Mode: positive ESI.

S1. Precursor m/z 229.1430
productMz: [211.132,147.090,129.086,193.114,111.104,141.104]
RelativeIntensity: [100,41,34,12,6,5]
label: ["C12H19O3+ (loss of H2O)",null,null,null,null,null]
Assignment: Ion formula probably C12H21O4+. RT = 7.2 min

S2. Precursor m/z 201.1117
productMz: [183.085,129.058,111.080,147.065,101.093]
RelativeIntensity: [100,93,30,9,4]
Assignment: Ion formula probably C10H17O4+. A better scan would help confirm this. Much of the strong signal is not assigned to this ion. RT = 7.2 min

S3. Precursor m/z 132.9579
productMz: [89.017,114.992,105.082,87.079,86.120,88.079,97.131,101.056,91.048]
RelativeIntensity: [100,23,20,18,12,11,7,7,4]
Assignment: Reads as inorganic or metal-containing ion. A better scan would help confirm this. RT = 7.2 min

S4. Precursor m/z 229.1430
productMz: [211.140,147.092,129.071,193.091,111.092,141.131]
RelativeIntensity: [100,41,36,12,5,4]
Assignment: Ion formula C12H21O4+; adduct and structure open. A better scan would help confirm this. Much of the strong signal is not assigned to this ion. RT = 7.2 min

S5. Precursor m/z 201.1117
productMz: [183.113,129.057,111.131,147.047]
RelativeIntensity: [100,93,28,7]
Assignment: Ion formula probably C10H17O4+. A better scan would help confirm this. Much of the strong signal is not assigned to this ion. RT = 7.2 min

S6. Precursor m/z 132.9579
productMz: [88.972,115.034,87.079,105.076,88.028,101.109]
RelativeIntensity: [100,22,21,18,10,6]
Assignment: Reads as inorganic or metal-containing ion. A better scan would help confirm this. RT = 7.2 min

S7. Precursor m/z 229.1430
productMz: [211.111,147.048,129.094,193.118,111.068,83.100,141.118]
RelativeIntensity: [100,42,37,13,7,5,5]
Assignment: Ion formula probably C12H21O4+. A better scan would help confirm this. Much of the strong signal is not assigned to this ion. RT = 7.2 min

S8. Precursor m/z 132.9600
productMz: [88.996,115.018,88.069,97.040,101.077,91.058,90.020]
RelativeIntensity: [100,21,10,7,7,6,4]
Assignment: Reads as inorganic or metal-containing ion. A better scan would help confirm this. RT = 7.3 min

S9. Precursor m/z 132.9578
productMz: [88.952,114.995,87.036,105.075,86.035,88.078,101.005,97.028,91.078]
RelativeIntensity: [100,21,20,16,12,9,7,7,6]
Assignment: Reads as inorganic or metal-containing ion. A better scan would help confirm this. RT = 7.3 min

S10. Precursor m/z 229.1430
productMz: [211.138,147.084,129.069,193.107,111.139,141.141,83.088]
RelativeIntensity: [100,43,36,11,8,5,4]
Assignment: Ion formula probably C12H21O4+. A better scan would help confirm this. Much of the strong signal is not assigned to this ion. RT = 7.3 min

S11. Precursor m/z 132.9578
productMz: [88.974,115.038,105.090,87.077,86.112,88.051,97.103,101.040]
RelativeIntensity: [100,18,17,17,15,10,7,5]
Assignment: Reads as inorganic or metal-containing ion. A better scan would help confirm this. RT = 7.3 min

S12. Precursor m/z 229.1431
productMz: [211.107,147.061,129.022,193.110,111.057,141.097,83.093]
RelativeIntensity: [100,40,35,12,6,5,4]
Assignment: Ion formula C12H21O4+; adduct and structure open. A better scan would help confirm this. Much of the strong signal is not assigned to this ion. RT = 7.3 min

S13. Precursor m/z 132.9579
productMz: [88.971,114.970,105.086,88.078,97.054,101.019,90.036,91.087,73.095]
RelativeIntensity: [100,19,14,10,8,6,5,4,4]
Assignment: Reads as inorganic or metal-containing ion. A better scan would help confirm this. RT = 7.3 min

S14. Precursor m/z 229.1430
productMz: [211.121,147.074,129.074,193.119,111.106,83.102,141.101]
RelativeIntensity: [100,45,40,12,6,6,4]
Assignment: Ion formula C12H21O4+; adduct and structure open. A better scan would help confirm this. Much of the strong signal is not assigned to this ion. RT = 7.3 min

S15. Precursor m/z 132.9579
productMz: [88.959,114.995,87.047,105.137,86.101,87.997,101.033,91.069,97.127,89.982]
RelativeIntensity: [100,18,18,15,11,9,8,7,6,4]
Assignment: Reads as inorganic or metal-containing ion. A better scan would help confirm this. RT = 7.3 min

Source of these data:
Organism or sample type: Homo sapiens
Instrument: LTQ Orbitrap Velos (Thermo Scientific)
This injection: material: maternal plasma
Project: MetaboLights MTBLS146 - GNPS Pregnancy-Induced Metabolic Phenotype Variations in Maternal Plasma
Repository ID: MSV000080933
